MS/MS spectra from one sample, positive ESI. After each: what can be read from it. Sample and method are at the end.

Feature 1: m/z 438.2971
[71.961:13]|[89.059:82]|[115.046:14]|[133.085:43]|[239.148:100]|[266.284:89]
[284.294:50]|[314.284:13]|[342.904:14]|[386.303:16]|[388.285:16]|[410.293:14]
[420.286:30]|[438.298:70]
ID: Ion formula C21H45NO6P+; adduct and structure open. Class: Glycerophospholipids. Estimated probability 1.00. It comes off at 272 s. Collision energy 35.
Peaks: 266.284: C18H36N+; 284.294: C18H38NO+; 420.286: C21H43NO5P+ loss of H2O; 438.298: C21H45NO6P+ precursor

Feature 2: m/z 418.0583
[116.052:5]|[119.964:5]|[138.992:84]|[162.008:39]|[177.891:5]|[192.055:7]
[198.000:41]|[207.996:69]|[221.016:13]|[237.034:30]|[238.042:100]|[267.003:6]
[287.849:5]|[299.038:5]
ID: Likely metal adduct ion. Estimated probability 0.74. It comes off at 273 s. Collision energy 35.

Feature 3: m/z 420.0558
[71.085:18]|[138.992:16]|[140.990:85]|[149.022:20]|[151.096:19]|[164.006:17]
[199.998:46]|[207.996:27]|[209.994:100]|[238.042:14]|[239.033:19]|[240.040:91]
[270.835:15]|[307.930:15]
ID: Ranked ion formulas (unconfirmed): C10H20N3O11P2+ (88% of fragment height); C12H20KN3O9P+ (88% of fragment height). If C10H20N3O11P2+: peaks explained: 239.033 C6H13N2O4P2+, 209.994 C8H5NO4P+, 151.096 C6H15O4+, 149.022 C8H5O3+, 71.085 C5H11+. It comes off at 273 s. Collision energy 35.

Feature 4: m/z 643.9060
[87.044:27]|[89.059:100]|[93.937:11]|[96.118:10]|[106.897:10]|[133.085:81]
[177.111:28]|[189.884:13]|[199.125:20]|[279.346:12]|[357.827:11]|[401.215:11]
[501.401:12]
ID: Not annotated. The spectrum may be mixed. It comes off at 273 s. Collision energy 35.

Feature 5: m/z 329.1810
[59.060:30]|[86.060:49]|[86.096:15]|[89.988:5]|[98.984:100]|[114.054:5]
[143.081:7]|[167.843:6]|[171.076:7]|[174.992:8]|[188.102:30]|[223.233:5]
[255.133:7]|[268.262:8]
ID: Ion formula probably C14H25N4O5+. Estimated probability 0.53. The spectrum may be mixed. It comes off at 274 s. Collision energy 35.
Peaks: 59.060: C2H7N2+; 86.060: C4H8NO+; 86.096: C5H12N+; 114.054: C5H8NO2+; 143.081: C6H11N2O2+; 171.076: C7H11N2O3+; 188.102: C7H14N3O3+; 255.133: C12H19N2O4+ loss of C2H6N2O

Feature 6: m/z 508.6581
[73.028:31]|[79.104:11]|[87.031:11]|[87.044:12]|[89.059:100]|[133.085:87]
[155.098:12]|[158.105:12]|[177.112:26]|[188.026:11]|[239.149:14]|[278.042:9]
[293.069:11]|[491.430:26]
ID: No annotation. The spectrum may be mixed. It comes off at 274 s. Collision energy 35.

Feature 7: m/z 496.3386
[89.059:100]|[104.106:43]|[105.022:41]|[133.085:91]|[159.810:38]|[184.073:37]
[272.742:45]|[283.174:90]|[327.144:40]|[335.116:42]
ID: Ion formula C24H51NO7P+; adduct and structure open. The spectrum may be mixed. It comes off at 274 s. Collision energy 35.

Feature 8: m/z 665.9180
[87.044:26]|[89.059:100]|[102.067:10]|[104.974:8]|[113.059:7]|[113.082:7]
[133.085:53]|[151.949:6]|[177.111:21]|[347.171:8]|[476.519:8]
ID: No confident match or formula. The spectrum may be mixed. It comes off at 275 s. Collision energy 35.

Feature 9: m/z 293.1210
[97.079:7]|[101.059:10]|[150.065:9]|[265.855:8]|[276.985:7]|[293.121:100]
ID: Ion formula probably C11H18N4NaO4+. It comes off at 275 s. Collision energy 35.

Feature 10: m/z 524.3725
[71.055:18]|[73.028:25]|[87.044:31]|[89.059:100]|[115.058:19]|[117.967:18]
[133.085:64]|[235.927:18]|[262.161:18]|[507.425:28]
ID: Unknown. The spectrum may be mixed. It comes off at 275 s. Collision energy 35.

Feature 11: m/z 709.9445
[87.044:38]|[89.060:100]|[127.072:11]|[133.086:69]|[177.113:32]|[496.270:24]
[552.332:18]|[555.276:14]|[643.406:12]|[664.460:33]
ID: Not annotated. The spectrum may be mixed. It comes off at 276 s. Collision energy 35.

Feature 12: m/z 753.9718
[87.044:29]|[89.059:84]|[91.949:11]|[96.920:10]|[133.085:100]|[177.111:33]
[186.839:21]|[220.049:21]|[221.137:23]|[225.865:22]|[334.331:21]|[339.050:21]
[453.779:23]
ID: Unassigned. The spectrum may be mixed. It comes off at 276 s. Collision energy 35.

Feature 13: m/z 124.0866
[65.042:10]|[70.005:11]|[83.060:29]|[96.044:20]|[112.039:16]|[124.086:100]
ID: Ion formula C6H10N3+; adduct and structure open. It comes off at 277 s. Collision energy 35.

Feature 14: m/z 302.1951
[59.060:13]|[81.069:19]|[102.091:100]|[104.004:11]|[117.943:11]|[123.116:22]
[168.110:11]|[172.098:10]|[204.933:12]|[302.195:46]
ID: Tentatively CC1(C)CC(OC(=O)CCC(=O)O)CC(C)(C)N1CCO (C15H27NO5, [M+H]+). This scan alone may not settle the call. Estimated probability 0.65. It comes off at 277 s. Collision energy 35.
Possible structures for C15H27NO5 [M+H]+ (probability): CC1(C)CC(OC(=O)CCC(=O)O)CC(C)(C)N1CCO: 65%; not listed: 35%
Peaks: 81.069: C6H9+; 102.091: C5H12NO+; 123.116: C9H15+; 302.195: C15H28NO5+ precursor

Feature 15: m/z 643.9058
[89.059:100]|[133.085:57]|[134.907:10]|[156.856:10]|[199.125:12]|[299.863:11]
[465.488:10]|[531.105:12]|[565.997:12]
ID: Not annotated. The spectrum may be mixed. It comes off at 277 s. Collision energy 35.

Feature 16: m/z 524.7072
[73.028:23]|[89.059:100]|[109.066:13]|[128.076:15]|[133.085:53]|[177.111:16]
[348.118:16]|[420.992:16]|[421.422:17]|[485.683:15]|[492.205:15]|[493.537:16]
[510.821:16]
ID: Unknown. The spectrum may be mixed. It comes off at 278 s. Collision energy 35.

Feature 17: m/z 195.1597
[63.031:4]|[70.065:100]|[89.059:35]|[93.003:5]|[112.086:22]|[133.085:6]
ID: Ion formula probably C10H19N4+. Estimated probability 0.78. The spectrum may be mixed. It comes off at 278 s. Collision energy 35.
Peaks: 70.065: C4H8N+; 112.086: C5H10N3+ loss of C5H9N

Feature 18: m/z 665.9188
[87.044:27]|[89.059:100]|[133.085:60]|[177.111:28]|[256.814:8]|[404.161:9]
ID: Unassigned. The spectrum may be mixed. It comes off at 279 s. Collision energy 35.

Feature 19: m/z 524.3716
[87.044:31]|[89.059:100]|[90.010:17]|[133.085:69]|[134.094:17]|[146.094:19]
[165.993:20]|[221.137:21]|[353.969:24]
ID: No annotation. The spectrum may be mixed. It comes off at 280 s. Collision energy 35.

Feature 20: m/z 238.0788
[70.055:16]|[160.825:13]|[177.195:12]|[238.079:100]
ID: Ion formula probably C8H13N3NaO4+. This scan alone may not settle the call. It comes off at 280 s. Collision energy 35.

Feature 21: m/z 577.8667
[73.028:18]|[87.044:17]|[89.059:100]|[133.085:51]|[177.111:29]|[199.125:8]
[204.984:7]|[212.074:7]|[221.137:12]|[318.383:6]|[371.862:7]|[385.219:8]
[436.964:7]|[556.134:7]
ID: Unassigned. It comes off at 280 s. Collision energy 35.

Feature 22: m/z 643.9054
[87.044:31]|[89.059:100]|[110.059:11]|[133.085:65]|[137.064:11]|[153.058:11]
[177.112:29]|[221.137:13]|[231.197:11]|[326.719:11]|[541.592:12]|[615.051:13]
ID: No annotation. The spectrum may be mixed. It comes off at 280 s. Collision energy 35.

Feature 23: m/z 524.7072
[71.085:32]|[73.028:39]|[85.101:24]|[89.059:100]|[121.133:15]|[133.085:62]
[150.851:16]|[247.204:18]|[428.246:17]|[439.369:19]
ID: Not annotated. The spectrum may be mixed. It comes off at 281 s. Collision energy 35.

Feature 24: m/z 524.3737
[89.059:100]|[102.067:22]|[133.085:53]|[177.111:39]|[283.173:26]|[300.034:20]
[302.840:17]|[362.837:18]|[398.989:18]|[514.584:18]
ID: Unassigned. The spectrum may be mixed. It comes off at 283 s. Collision energy 35.

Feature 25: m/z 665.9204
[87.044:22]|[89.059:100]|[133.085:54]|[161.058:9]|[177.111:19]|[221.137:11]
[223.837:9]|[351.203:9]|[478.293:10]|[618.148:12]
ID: Not annotated. The spectrum may be mixed. It comes off at 283 s. Collision energy 35.

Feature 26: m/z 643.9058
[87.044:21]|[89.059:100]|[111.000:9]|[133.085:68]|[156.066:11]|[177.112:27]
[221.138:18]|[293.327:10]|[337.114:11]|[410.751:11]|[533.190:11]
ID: Not annotated. The spectrum may be mixed. It comes off at 285 s. Collision energy 35.

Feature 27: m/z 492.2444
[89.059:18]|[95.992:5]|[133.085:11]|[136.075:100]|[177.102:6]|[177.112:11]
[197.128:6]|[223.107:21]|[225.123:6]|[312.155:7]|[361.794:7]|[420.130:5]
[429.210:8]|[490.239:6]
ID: Ion formula probably C23H34N5O7+. Estimated probability 0.63. The spectrum may be mixed. It comes off at 285 s. Collision energy 35.
Peaks: 89.059: C4H9O2+; 133.085: C6H13O3+; 136.075: C8H10NO+; 177.112: C8H17O4+; 197.128: C10H17N2O2+; 223.107: C11H15N2O3+; 225.123: C11H17N2O3+; 312.155: C14H22N3O5+; 429.210: C22H29N4O5+ loss of CH5NO2

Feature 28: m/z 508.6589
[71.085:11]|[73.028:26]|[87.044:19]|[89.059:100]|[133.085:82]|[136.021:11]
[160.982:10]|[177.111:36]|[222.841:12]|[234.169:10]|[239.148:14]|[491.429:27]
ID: Unknown. The spectrum may be mixed. It comes off at 285 s. Collision energy 35.

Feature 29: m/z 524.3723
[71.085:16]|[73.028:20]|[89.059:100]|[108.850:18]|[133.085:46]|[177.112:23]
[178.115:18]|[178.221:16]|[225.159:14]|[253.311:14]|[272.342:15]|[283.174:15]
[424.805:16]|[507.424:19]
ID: No annotation. The spectrum may be mixed. It comes off at 285 s. Collision energy 35.

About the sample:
Organism or sample type: Homo sapiens
Instrument: Obitrap ID-X Tribrid
This injection: decomposition stage: Fresh; material: tibial bone; time: 2-10 days (fresh, pre-placement); clinical group: deceased body donor; method: HILIC, positive ESI, metabolomics
Dataset: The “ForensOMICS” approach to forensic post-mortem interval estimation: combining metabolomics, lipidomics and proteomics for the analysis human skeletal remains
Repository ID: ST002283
